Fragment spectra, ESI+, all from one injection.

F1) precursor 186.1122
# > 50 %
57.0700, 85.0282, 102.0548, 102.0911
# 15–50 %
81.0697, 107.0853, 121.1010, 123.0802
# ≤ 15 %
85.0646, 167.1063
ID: C9H16NO3+; most likely C9H15NO3 as [M+H]+. No structure assigned. Retention 1.8 min.
Possible structures for C9H15NO3 [M+H]+ (probability): CC(=O)CC(=O)NC(=O)CC(C)C (in silico): 7% | 2-methyl-N-(3-oxobutanoyl)butanamide, CCC(C)C(=O)NC(=O)CC(C)=O: 6% | N-(3-oxobutanoyl)pentanamide, CCCCC(=O)NC(=O)CC(C)=O: 4% | something else: 83%
Peak assignments: 123.0802 C8H11O+ (loss of CH5NO2) | 107.0853 C8H11+ (loss of CH5NO3) | 102.0911 C5H12NO+ (loss of C4H4O2) | 102.0548 C4H8NO2+ (loss of C5H8O) | 85.0646 C5H9O+ | 85.0282 C4H5O2+ | 81.0697 C6H9+ | 57.0700 C4H9+

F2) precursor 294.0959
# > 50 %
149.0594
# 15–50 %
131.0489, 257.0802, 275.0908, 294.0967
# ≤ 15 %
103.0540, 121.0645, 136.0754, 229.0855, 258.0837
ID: Tentative composition C14H16NO6+. This ion alone may not settle the call. Retention 1.9 min.
Peak assignments: 294.0967 precursor | 149.0594 C9H9O2+ | 136.0754 C8H10NO+ | 131.0489 C9H7O+ | 121.0645 C8H9O+ | 103.0540 C8H7+

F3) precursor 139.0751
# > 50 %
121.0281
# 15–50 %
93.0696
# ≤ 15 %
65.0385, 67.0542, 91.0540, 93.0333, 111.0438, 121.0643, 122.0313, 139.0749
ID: Ion formula C8H11O2+; adduct and structure open. Much of the strong signal is not assigned to this ion. Retention 2.5 min.

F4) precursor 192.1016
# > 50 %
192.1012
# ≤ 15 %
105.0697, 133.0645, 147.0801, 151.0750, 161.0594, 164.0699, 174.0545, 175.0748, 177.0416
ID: Tentative composition C11H14NO2+. Retention 2.2 min.
Peak assignments: 192.1012 precursor | 175.0748 C11H11O2+ (loss of NH3) | 164.0699 C9H10NO2+ (loss of C2H4) | 161.0594 C10H9O2+ (loss of CH5N) | 151.0750 C9H11O2+ (loss of C2H3N) | 147.0801 C10H11O+ (loss of CH3NO) | 133.0645 C9H9O+ (loss of C2H5NO) | 105.0697 C8H9+ (loss of C3H5NO2)

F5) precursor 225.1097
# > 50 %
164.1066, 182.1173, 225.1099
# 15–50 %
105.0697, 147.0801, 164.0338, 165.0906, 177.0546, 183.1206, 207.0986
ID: Tentative composition C10H18NaO4+. This scan alone may not settle the call. Retention 1.9 min.

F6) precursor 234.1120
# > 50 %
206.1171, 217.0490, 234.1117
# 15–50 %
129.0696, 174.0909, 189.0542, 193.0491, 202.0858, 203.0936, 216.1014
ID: Ion formula C13H16NO3+; adduct and structure open. Retention 2.3 min.
Peak assignments: 234.1117 precursor | 216.1014 C13H14NO2+ (loss of H2O) | 206.1171 C12H16NO2+ (loss of CO) | 203.0936 C12H13NO2+• | 202.0858 C12H12NO2+ (loss of CH4O) | 189.0542 C11H9O3+ (loss of C2H7N) | 174.0909 C11H12NO+ (loss of C2H4O2) | 129.0696 C10H9+

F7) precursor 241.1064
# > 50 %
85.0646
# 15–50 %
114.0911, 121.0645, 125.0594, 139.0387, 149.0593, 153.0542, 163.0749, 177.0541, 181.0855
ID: C12H17O5+; most likely C12H16O5 as [M+H]+. No structure assigned. Retention 2.7 min.
Peak assignments: 181.0855 C10H13O3+ (loss of C2H4O2) | 177.0541 C10H9O3+ (loss of C2H8O2) | 163.0749 C10H11O2+ (loss of C2H6O3) | 153.0542 C8H9O3+ (loss of C4H8O2) | 149.0593 C9H9O2+ (loss of C3H8O3) | 139.0387 C7H7O3+ | 125.0594 C7H9O2+ | 121.0645 C8H9O+ | 85.0646 C5H9O+

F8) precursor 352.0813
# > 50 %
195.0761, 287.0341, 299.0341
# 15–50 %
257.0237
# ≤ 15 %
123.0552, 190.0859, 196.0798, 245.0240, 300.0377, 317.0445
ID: [M+NH4]+ of C13H16Cl2N2O4; best candidate, uncertain: CC(=O)Nc1ccc(C(O)C(CO)NC(=O)C(Cl)Cl)cc1. Likely class: Benzene and substituted derivatives. Retention 1.8 min.
Possible structures for C13H16Cl2N2O4 [M+NH4]+ (probability): CC(=O)Nc1ccc(C(O)C(CO)NC(=O)C(Cl)Cl)cc1: 65% | CC(=O)Nc1cccc(C(O)C(CO)NC(=O)C(Cl)Cl)c1 (in silico): 3% | something else: 32%
Peak assignments: 317.0445 C13H15Cl2N2O3+ (loss of H2O + NH3) | 299.0341 C13H13Cl2N2O2+ (loss of 2 H2O + NH3) | 287.0341 C12H13Cl2N2O2+ (loss of CH7NO2) | 257.0237 C11H11Cl2N2O+ (loss of C2H9NO3) | 245.0240 C10H11Cl2N2O+ | 195.0761 C9H11N2O3+ | 190.0859 C11H12NO2+ | 123.0552 C6H7N2O+

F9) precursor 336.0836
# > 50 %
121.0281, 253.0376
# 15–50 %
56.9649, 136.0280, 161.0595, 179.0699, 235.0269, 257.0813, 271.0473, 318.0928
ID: C14H19KNO6+; most likely C14H19NO6 as [M+K]+. No structure assigned. This ion alone may not settle the call. Retention 1.9 min.
Peak assignments: 257.0813 C13H16KNO2+• | 179.0699 C10H11O3+ | 161.0595 C10H9O2+ | 121.0281 C7H5O2+

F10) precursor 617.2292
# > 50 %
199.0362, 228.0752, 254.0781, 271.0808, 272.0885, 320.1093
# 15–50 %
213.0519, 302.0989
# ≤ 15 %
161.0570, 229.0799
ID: Tentative composition C28H38N2NaO12+. Retention 1.9 min.
Peak assignments: 320.1093 C14H19NNaO6+ | 302.0989 C14H17NNaO5+ | 272.0885 C13H15NNaO4+ | 271.0808 C12H15O7+ | 254.0781 C13H13NNaO3+ | 228.0752 C12H13NaO3+• | 213.0519 C11H10NaO3+ | 199.0362 C10H8NaO3+ | 161.0570 C8H10NaO2+

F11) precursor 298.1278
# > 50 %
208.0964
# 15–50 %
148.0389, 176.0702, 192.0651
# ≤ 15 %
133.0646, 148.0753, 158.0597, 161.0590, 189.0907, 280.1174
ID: [M+H]+ of C14H19NO6; best candidate, uncertain: Triticone E, CCC=C1C=CC(=O)C(O)C12C(=O)N(OC)C(C)(O)C2O. Retention 2.1 min.
Possible structures for C14H19NO6 [M+H]+ (probability): Triticone E, CCC=C1C=CC(=O)C(O)C12C(=O)N(OC)C(C)(O)C2O: 53% | something else: 47%
Peak assignments: 280.1174 C14H18NO5+ (loss of H2O) | 208.0964 C11H14NO3+ (loss of C3H6O3) | 192.0651 C10H10NO3+ | 189.0907 C12H13O2+ | 176.0702 C10H10NO2+ | 161.0590 C10H9O2+ | 158.0597 C10H8NO+ | 148.0753 C9H10NO+ | 148.0389 C8H6NO2+ | 133.0646 C9H9O+

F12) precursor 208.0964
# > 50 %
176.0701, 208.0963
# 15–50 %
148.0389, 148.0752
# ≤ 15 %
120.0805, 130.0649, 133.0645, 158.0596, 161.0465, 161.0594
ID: C11H14NO3+; most likely C11H13NO3 as [M+H]+. No structure assigned. Retention 2.3 min.
Peak assignments: 208.0963 precursor | 176.0701 C10H10NO2+ (loss of CH4O) | 161.0594 C10H9O2+ (loss of CH5NO) | 161.0465 C9H7NO2+• | 158.0596 C10H8NO+ (loss of CH6O2) | 148.0752 C9H10NO+ (loss of C2H4O2) | 148.0389 C8H6NO2+ (loss of C3H8O) | 133.0645 C9H9O+ (loss of C2H5NO2) | 130.0649 C9H8N+ (loss of C2H6O3) | 120.0805 C8H10N+ (loss of C3H4O3)

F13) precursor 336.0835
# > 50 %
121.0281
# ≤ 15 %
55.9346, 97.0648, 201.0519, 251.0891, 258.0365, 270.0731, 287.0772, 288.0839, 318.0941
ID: C14H19KNO6+; most likely C14H19NO6 as [M+K]+. No structure assigned. This ion alone may not settle the call. Retention 2.1 min.
Peak assignments: 270.0731 C10H17KNO5+ (loss of C4H2O) | 258.0365 C8H13KNO6+ (loss of C6H6) | 201.0519 C7H14KO4+ | 121.0281 C7H5O2+ | 97.0648 C6H9O+

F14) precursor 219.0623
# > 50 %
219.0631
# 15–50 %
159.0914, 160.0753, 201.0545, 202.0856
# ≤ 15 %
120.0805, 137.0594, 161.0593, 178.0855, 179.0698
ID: No confident formula. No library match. Retention 1.9 min.

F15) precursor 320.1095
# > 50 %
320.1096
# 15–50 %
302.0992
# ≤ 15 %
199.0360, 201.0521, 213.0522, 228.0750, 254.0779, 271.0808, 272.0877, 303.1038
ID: C14H19NNaO6+; most likely C14H19NO6 as [M+Na]+. No structure assigned. Retention 2.4 min.
Possible structures for C14H19NO6 [M+Na]+ (probability): CC=CC1C=CC(=O)C(O)C12C(=O)N(OC)C(C)(O)C2O: 10% | something else: 90%
Peak assignments: 320.1096 precursor | 302.0992 C14H17NNaO5+ (loss of H2O) | 228.0750 C12H13NaO3+• | 213.0522 C11H10NaO3+ | 201.0521 C10H10NaO3+ | 199.0360 C10H8NaO3+

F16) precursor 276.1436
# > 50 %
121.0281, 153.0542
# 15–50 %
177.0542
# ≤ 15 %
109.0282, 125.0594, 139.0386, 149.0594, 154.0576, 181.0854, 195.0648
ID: Probably not a sample metabolite as such: calcium adduct ion, CaC7H25N4O3Na+. Retention 2.7 min.

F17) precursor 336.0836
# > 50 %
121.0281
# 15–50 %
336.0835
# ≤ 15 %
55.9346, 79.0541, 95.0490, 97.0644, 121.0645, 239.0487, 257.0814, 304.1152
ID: C14H19KNO6+; most likely C14H19NO6 as [M+K]+. No structure assigned. This ion alone may not settle the call. Retention 2.3 min.
Peak assignments: 336.0835 precursor | 121.0645 C8H9O+ | 121.0281 C7H5O2+ | 97.0644 C6H9O+ | 95.0490 C6H7O+ | 79.0541 C6H7+

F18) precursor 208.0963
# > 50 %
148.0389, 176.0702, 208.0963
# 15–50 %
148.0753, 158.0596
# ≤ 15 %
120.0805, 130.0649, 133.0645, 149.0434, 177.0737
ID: C11H14NO3+; most likely C11H13NO3 as [M+H]+. No structure assigned. Retention 2.0 min.
Peak assignments: 208.0963 precursor | 176.0702 C10H10NO2+ (loss of CH4O) | 158.0596 C10H8NO+ (loss of CH6O2) | 148.0753 C9H10NO+ (loss of C2H4O2) | 148.0389 C8H6NO2+ (loss of C3H8O) | 133.0645 C9H9O+ (loss of C2H5NO2) | 130.0649 C9H8N+ (loss of C2H6O3) | 120.0805 C8H10N+ (loss of C3H4O3)

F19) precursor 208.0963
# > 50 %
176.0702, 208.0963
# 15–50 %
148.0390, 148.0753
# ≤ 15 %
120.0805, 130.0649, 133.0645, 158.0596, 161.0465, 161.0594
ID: C11H14NO3+; most likely C11H13NO3 as [M+H]+. No structure assigned. Retention 2.2 min.
Peak assignments: 208.0963 precursor | 176.0702 C10H10NO2+ (loss of CH4O) | 161.0594 C10H9O2+ (loss of CH5NO) | 158.0596 C10H8NO+ (loss of CH6O2) | 148.0753 C9H10NO+ (loss of C2H4O2) | 148.0390 C8H6NO2+ (loss of C3H8O) | 133.0645 C9H9O+ (loss of C2H5NO2) | 130.0649 C9H8N+ (loss of C2H6O3) | 120.0805 C8H10N+ (loss of C3H4O3)

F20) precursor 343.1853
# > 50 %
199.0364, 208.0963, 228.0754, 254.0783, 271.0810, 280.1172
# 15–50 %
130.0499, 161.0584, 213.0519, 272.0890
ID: C16H27N2O6+; most likely C16H23NO6 as [M+NH4]+. No structure assigned. Retention 2.0 min.
Peak assignments: 280.1172 C14H18NO5+ (loss of C2H9NO) | 254.0783 C12H14O6+• | 208.0963 C11H14NO3+ | 161.0584 C10H9O2+ | 130.0499 C5H8NO3+

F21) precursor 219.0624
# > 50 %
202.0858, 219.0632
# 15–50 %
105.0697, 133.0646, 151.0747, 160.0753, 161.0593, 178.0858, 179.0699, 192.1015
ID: Tentative composition C10H12NaO4+. This scan alone may not settle the call. Retention 2.3 min.

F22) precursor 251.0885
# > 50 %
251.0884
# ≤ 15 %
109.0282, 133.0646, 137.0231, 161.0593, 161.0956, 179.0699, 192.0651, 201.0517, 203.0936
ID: C11H16NaO5+; most likely C11H16O5 as [M+Na]+. No structure assigned. Retention 2.0 min.
Peak assignments: 251.0884 precursor | 179.0699 C10H11O3+ (loss of CH5NaO2) | 161.0593 C10H9O2+ (loss of CH7NaO3) | 137.0231 C7H5O3+ | 133.0646 C9H9O+ | 109.0282 C6H5O2+

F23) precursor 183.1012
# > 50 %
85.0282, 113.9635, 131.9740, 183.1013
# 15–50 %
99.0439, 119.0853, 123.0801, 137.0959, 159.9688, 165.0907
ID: Ion formula C10H15O3+; adduct and structure open. Retention 2.0 min.
Peak assignments: 183.1013 precursor | 165.0907 C10H13O2+ (loss of H2O) | 137.0959 C9H13O+ (loss of CH2O2) | 123.0801 C8H11O+ (loss of C2H4O2) | 119.0853 C9H11+ (loss of CH2O2 + H2O) | 99.0439 C5H7O2+ (loss of C5H8O) | 85.0282 C4H5O2+ (loss of C6H10O)

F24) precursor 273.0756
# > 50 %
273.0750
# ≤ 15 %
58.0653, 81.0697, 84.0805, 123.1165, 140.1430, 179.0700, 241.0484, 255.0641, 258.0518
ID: Tentative composition C15H13O5+. Retention 2.3 min.

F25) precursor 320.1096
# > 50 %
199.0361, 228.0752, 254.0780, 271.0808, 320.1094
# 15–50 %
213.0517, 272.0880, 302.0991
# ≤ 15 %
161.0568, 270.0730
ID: C14H19NNaO6+; most likely C14H19NO6 as [M+Na]+. No structure assigned. Retention 2.2 min.
Peak assignments: 320.1094 precursor | 302.0991 C14H17NNaO5+ (loss of H2O) | 272.0880 C13H15NNaO4+ (loss of CH4O2) | 228.0752 C12H13NaO3+• | 213.0517 C11H10NaO3+ | 199.0361 C10H8NaO3+ | 161.0568 C8H10NaO2+

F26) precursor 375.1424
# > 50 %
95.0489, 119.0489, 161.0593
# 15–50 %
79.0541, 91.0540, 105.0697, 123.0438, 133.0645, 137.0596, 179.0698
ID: Tentative composition C20H23O7+. Retention 2.1 min.
Peak assignments: 179.0698 C10H11O3+ | 161.0593 C10H9O2+ | 137.0596 C8H9O2+ | 133.0645 C9H9O+ | 123.0438 C7H7O2+ | 119.0489 C8H7O+ | 105.0697 C8H9+ | 95.0489 C6H7O+ | 91.0540 C7H7+ | 79.0541 C6H7+

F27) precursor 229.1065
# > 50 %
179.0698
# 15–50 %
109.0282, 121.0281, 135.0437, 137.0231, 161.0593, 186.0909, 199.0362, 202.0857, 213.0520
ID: Tentative composition C11H17O5+. Retention 2.1 min.
Possible structures for C11H16O5 [M+H]+ (probability): 7-Deoxy-10-hydroxyloganetin, COC(=O)C1=COC(O)C2C(CO)CCC12: 14% | loganetin, COC(=O)C1=COC(O)C2C1CC(O)C2C: 7% | COC(=O)C1=COC2(C)CC(O)C1C2CO: 7% | COC(=O)C1=COC(O)C2C(C)CC(O)C12: 7% | something else: 65%
Peak assignments: 179.0698 C10H11O3+ (loss of CH6O2) | 161.0593 C10H9O2+ (loss of CH8O3) | 135.0437 C8H7O2+ (loss of C3H10O3) | 121.0281 C7H5O2+ | 109.0282 C6H5O2+

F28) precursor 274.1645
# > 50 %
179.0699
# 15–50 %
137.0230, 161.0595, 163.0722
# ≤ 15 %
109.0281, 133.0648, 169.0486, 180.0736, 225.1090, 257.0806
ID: C13H24NO5+; most likely C13H20O5 as [M+NH4]+. No structure assigned. This scan alone may not settle the call. Retention 2.2 min.
Peak assignments: 179.0699 C10H11O3+ (loss of C3H13NO2) | 161.0595 C10H9O2+ | 137.0230 C7H5O3+ | 133.0648 C9H9O+ | 109.0281 C6H5O2+

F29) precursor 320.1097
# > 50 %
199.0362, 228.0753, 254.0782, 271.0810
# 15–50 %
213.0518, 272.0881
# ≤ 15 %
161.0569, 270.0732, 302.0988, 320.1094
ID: C14H19NNaO6+; most likely C14H19NO6 as [M+Na]+. No structure assigned. Retention 2.0 min.
Peak assignments: 320.1094 precursor | 302.0988 C14H17NNaO5+ (loss of H2O) | 272.0881 C13H15NNaO4+ (loss of CH4O2) | 228.0753 C12H13NaO3+• | 213.0518 C11H10NaO3+ | 199.0362 C10H8NaO3+ | 161.0569 C8H10NaO2+

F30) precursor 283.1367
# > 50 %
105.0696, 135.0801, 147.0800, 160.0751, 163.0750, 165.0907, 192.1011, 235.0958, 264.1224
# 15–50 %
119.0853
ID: Small ions: 165.0907 C10H13O2+, 135.0801 C9H11O+, 119.0853 C9H11+, 105.0696 C8H9+. No confident formula. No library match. Retention 2.5 min.

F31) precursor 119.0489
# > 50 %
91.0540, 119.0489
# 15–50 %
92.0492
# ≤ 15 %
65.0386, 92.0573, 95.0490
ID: Ion formula C8H7O+; adduct and structure open. Retention 1.9 min.
Possible structures for C8H8O2 [M+H-H2O]+ (probability): Phenylacetic acid, O=C(O)Cc1ccccc1: 30% | something else: 70%
Peak assignments: 119.0489 precursor | 91.0540 C7H7+ (loss of CO) | 65.0386 C5H5+ (loss of C3H2O)

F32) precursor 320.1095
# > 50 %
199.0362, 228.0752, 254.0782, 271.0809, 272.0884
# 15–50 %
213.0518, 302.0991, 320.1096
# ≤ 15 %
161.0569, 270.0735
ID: C14H19NNaO6+; most likely C14H19NO6 as [M+Na]+. No structure assigned. Retention 1.8 min.
Peak assignments: 320.1096 precursor | 302.0991 C14H17NNaO5+ (loss of H2O) | 272.0884 C13H15NNaO4+ (loss of CH4O2) | 228.0752 C12H13NaO3+• | 213.0518 C11H10NaO3+ | 199.0362 C10H8NaO3+ | 161.0569 C8H10NaO2+

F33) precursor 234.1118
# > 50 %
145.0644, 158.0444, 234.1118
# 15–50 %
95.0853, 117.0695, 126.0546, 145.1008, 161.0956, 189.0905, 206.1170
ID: C13H16NO3+; most likely C13H15NO3 as [M+H]+. No structure assigned. Retention 2.7 min.
Peak assignments: 234.1118 precursor | 206.1170 C12H16NO2+ (loss of CO) | 189.0905 C12H13O2+ (loss of CH3NO) | 161.0956 C11H13O+ (loss of C2H3NO2) | 145.1008 C11H13+ (loss of C2H3NO3) | 145.0644 C10H9O+ (loss of C3H7NO2) | 126.0546 C6H8NO2+ | 117.0695 C9H9+ | 95.0853 C7H11+

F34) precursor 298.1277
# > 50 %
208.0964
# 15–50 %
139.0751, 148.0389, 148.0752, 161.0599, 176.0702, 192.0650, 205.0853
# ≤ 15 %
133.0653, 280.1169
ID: [M+H]+ of C14H19NO6; best candidate, uncertain: Triticone E, CCC=C1C=CC(=O)C(O)C12C(=O)N(OC)C(C)(O)C2O. Retention 2.4 min.
Possible structures for C14H19NO6 [M+H]+ (probability): Triticone E, CCC=C1C=CC(=O)C(O)C12C(=O)N(OC)C(C)(O)C2O: 51% | something else: 49%
Peak assignments: 280.1169 C14H18NO5+ (loss of H2O) | 208.0964 C11H14NO3+ (loss of C3H6O3) | 205.0853 C12H13O3+ (loss of C2H7NO3) | 192.0650 C10H10NO3+ | 176.0702 C10H10NO2+ | 161.0599 C10H9O2+ | 148.0752 C9H10NO+ | 148.0389 C8H6NO2+ | 139.0751 C8H11O2+ | 133.0653 C9H9O+

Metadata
Sample origin: Alternaria
Acquired on: Q Exactive
Method: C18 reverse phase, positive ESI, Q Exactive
Extract: ethyl acetate
Time: 3 weeks
Material: fungal culture extract
Study: Chemical and Genetic Fungal Diversity
Tags: LCMS, ALTERNARIA
